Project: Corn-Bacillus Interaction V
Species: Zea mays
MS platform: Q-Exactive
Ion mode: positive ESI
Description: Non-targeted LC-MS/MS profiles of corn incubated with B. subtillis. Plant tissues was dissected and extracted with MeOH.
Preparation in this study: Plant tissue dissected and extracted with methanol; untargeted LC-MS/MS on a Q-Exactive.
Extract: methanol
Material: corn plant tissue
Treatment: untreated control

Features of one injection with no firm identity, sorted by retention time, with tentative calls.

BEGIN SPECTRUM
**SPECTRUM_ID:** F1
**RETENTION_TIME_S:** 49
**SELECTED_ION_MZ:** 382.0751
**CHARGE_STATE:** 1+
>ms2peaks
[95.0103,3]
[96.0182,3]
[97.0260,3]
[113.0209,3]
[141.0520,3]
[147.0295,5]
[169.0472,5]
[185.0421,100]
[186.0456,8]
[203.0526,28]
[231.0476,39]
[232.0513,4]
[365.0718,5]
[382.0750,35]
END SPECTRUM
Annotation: Ion C14H17NNaO10+, likely [M+Na]+ of C14H17NO10; structure open. Another ion of the same compound would help confirm this.
Peaks:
147.0295 C5H7O5+
169.0472 C6H10NaO4+
185.0421 C6H10NaO5+
203.0526 C6H12NaO6+
231.0476 C7H12NaO7+
382.0750 precursor

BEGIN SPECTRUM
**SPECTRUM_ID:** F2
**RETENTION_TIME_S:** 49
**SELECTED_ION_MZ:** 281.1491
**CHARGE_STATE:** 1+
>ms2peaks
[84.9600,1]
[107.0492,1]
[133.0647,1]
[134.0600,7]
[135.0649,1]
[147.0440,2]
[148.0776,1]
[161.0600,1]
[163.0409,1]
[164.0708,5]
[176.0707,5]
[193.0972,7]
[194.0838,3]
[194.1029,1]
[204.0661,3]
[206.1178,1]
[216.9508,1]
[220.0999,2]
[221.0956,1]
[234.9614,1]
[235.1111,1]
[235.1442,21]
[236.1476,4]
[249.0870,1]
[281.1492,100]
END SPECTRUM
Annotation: Tentative composition C14H21N2O4+. Likely class: Carboxylic acids and derivatives.
Ranked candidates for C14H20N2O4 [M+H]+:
CCC(C)C(N=Cc1c(CO)cnc(C)c1O)C(=O)O: 17%
Val-Tyr, CC(C)C(N)C(=O)NC(Cc1ccc(O)cc1)C(=O)O: 3%
other: 80%
Peaks:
107.0492 C7H7O+
133.0647 C9H9O+
134.0600 C8H8NO+
147.0440 C9H7O2+
161.0600 C10H9O2+
164.0708 C9H10NO2+
176.0707 C10H10NO2+
193.0972 C10H13N2O2+ (loss of C4H8O2)
194.0838 C13H10N2+•
204.0661 C11H10NO3+ (loss of C3H11NO)
206.1178 C12H16NO2+ (loss of C2H5NO2)
235.1442 C13H19N2O2+ (loss of CH2O2)
281.1492 precursor

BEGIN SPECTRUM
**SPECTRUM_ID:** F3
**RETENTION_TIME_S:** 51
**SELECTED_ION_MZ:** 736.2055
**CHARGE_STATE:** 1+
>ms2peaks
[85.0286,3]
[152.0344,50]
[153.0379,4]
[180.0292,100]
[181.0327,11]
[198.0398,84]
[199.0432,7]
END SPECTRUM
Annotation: Ion C28H38N3O20+, likely [2M+NH4]+ of C14H17NO10; structure open. Another ion of the same compound would help confirm this.
Peaks:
152.0344 C7H6NO3+
180.0292 C8H6NO4+
198.0398 C8H8NO5+

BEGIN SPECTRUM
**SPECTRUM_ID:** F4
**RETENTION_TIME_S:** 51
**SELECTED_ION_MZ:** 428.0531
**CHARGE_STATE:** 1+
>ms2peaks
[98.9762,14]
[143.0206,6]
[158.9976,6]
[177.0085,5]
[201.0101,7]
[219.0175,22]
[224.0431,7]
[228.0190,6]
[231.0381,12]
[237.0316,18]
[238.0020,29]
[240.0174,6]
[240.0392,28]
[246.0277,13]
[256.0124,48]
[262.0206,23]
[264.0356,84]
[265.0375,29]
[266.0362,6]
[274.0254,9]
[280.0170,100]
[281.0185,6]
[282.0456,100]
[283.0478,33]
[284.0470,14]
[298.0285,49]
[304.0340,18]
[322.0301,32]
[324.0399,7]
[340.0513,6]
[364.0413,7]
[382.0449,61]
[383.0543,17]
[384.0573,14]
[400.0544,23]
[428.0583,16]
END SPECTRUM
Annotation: Ranked ion formulas (unconfirmed): C12H19N3O10PS+ (90% of fragment height). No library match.

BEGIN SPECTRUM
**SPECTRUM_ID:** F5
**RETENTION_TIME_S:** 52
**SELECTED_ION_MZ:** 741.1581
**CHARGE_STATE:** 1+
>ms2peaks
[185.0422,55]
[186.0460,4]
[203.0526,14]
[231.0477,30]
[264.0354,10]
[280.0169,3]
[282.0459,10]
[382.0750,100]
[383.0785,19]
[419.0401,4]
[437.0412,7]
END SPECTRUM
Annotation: Ion C28H34N2NaO20+, likely [2M+Na]+ of C14H17NO10; structure open. Another ion of the same compound would help confirm this.
Peaks:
185.0422 C6H10NaO5+
203.0526 C6H12NaO6+
231.0477 C7H12NaO7+
264.0354 C8H10NO9+
282.0459 C8H12NO10+

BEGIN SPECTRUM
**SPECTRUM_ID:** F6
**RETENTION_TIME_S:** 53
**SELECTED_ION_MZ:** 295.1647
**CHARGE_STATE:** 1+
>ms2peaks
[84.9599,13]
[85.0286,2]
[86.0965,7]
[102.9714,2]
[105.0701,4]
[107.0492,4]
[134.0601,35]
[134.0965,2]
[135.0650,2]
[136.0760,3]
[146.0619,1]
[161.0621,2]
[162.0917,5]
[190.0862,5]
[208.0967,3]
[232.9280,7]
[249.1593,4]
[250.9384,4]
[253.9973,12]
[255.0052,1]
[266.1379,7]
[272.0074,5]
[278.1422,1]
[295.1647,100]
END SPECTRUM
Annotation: Tentative composition C15H23N2O4+. A better scan would help confirm this.
Peaks:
85.0286 C4H5O2+
86.0965 C5H12N+
105.0701 C8H9+
107.0492 C7H7O+
134.0601 C8H8NO+
134.0965 C9H12N+
136.0760 C8H10NO+
162.0917 C10H12NO+
190.0862 C11H12NO2+
208.0967 C11H14NO3+ (loss of C4H9NO)
249.1593 C14H21N2O2+ (loss of CH2O2)
266.1379 C14H20NO4+ (loss of CH3N)
295.1647 precursor

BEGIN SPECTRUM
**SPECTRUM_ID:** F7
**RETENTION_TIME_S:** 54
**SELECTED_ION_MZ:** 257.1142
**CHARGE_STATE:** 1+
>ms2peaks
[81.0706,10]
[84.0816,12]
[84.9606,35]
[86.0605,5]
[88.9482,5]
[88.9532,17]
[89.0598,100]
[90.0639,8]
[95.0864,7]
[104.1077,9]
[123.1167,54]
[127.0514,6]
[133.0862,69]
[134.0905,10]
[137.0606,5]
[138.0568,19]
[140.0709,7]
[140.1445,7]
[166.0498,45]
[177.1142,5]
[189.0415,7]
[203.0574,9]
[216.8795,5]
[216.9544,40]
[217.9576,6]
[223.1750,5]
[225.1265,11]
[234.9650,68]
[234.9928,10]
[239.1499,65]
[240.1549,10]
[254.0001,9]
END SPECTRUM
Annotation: Tentative composition C11H17N2O5+. A better scan would help confirm this.
Peaks:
81.0706 C6H9+
84.0816 C5H10N+
86.0605 C4H8NO+
89.0598 C4H9O2+
95.0864 C7H11+
104.1077 C5H14NO+
123.1167 C9H15+
133.0862 C6H13O3+
137.0606 C8H9O2+
140.0709 C7H10NO2+
166.0498 C8H8NO3+ (loss of C3H9NO2)

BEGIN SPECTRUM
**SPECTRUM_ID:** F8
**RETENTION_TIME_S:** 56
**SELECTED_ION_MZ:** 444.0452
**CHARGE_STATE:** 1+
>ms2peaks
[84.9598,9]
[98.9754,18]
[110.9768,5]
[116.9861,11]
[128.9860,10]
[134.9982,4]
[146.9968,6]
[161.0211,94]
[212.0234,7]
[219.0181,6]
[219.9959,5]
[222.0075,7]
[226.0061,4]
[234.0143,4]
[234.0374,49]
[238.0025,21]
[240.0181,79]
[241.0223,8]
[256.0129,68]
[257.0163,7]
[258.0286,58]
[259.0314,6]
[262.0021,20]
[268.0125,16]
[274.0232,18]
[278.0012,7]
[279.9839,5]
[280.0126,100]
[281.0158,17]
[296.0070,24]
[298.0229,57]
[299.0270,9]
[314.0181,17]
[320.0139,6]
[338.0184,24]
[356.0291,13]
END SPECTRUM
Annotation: Likely metal adduct ion.

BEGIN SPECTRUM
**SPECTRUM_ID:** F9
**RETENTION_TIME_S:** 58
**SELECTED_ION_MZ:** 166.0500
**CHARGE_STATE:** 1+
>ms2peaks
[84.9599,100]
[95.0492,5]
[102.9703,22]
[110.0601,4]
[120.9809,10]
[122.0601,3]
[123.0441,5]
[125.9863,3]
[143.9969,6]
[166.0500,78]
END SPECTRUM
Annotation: Likely calcium adduct ion: CaC2H12N3O3+.

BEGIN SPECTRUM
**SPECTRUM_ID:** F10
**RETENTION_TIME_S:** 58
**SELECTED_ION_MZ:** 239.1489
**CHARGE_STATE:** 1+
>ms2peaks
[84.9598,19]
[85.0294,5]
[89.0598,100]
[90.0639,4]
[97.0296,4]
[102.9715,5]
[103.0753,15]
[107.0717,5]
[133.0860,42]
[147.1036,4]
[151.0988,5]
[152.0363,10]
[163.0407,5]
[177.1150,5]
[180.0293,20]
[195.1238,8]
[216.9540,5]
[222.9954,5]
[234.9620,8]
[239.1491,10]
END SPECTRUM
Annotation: Likely pentaethylene glycol, OCCOCCOCCOCCOCCO (C10H22O6, [M+H]+).
Ranked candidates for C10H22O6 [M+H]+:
pentaethylene glycol, OCCOCCOCCOCCOCCO: 83%
other: 17%
Peaks:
85.0294 C4H5O2+
89.0598 C4H9O2+ from *CCOCCO
103.0753 C5H11O2+
133.0860 C6H13O3+ from *CCOCCOCCO
195.1238 C8H19O5+ (loss of C2H4O)
239.1491 precursor

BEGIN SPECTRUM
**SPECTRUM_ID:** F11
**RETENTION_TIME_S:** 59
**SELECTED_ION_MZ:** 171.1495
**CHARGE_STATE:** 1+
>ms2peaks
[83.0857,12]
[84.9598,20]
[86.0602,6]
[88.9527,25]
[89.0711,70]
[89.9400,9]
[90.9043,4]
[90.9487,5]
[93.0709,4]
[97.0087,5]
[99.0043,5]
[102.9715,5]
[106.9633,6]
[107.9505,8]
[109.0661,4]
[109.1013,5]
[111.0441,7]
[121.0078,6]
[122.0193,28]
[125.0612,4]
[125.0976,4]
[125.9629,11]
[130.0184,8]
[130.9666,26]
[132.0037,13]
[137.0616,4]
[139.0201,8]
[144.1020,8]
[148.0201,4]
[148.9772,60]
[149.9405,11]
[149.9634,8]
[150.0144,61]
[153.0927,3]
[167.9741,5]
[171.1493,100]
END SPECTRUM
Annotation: Tentative composition C9H19N2O+. A better scan would help confirm this. Some main peaks are unassigned, so the spectrum may be mixed.

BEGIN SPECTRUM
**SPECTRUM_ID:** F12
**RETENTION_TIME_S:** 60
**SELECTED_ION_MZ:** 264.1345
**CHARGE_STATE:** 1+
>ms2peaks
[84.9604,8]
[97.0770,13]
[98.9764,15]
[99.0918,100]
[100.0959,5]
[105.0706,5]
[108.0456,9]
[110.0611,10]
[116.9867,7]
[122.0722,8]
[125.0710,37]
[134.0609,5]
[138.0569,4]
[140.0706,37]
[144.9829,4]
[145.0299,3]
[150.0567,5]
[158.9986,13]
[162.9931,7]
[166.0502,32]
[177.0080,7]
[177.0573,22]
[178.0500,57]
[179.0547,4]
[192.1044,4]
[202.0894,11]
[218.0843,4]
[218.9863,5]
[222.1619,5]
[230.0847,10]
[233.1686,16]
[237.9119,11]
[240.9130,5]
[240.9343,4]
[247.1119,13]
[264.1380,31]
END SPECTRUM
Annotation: Ion C13H18N3O3+, likely [M+H]+ of C13H17N3O3; structure open.
Peaks:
97.0770 C5H9N2+
99.0918 C5H11N2+
105.0706 C8H9+
110.0611 C6H8NO+
122.0722 C6H8N3+
125.0710 C6H9N2O+
134.0609 C8H8NO+
140.0706 C7H10NO2+
166.0502 C8H8NO3+ (loss of C5H10N2)
177.0573 C13H7N+•
178.0500 C9H8NO3+ (loss of C4H10N2)

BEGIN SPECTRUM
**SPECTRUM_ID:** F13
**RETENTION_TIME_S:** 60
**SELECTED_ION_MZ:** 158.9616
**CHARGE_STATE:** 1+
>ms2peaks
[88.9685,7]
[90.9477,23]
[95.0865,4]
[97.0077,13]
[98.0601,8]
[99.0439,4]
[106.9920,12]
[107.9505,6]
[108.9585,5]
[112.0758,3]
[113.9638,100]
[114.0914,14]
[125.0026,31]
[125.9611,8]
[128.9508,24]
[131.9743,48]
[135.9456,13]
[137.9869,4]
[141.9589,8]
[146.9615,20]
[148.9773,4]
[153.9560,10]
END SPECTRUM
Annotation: Likely inorganic or metal-containing ion.

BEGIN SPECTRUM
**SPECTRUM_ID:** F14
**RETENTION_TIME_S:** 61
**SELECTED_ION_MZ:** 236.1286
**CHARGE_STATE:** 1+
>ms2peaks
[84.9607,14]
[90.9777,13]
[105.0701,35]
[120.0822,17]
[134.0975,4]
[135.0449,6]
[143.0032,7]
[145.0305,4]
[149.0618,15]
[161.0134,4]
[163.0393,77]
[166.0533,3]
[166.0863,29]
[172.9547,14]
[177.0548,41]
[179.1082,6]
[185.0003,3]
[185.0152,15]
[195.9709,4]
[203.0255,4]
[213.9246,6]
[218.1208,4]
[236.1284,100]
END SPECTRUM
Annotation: Tentatively 3-(3,4-dihydroxyphenyl)-N-(2-methylpropyl)prop-2-enamide, CC(C)CNC(=O)C=Cc1ccc(O)c(O)c1 or a related isomer (C13H17NO3, [M+H]+). Likely class: Cinnamic acids and derivatives.
Ranked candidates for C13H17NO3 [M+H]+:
3-(3,4-dihydroxyphenyl)-N-(2-methylpropyl)prop-2-enamide, CC(C)CNC(=O)C=Cc1ccc(O)c(O)c1: 40%
N-butyl-3-(3,4-dihydroxyphenyl)prop-2-enamide, CCCCNC(=O)C=Cc1ccc(O)c(O)c1: 10%
other: 50%
Peaks:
105.0701 C8H9+
134.0975 C9H12N+
135.0449 C8H7O2+
163.0393 C9H7O3+ (loss of C4H11N)
166.0863 C9H12NO2+ (loss of C4H6O)
177.0548 C10H9O3+ (loss of C3H9N)
236.1284 precursor

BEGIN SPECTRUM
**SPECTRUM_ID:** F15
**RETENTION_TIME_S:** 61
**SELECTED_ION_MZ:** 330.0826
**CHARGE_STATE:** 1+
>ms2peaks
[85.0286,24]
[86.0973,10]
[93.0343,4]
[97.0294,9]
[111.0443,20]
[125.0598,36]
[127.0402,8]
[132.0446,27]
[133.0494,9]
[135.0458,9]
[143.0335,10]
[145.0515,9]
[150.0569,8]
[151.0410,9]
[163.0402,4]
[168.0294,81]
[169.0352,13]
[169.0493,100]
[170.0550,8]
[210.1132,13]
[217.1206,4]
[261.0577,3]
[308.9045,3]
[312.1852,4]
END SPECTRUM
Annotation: Tentative composition C13H16NO9+.
Peaks:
85.0286 C4H5O2+
86.0973 C5H12N+
97.0294 C5H5O2+
111.0443 C6H7O2+
125.0598 C7H9O2+
132.0446 C8H6NO+
143.0335 C6H7O4+
168.0294 C7H6NO4+
169.0493 C8H9O4+
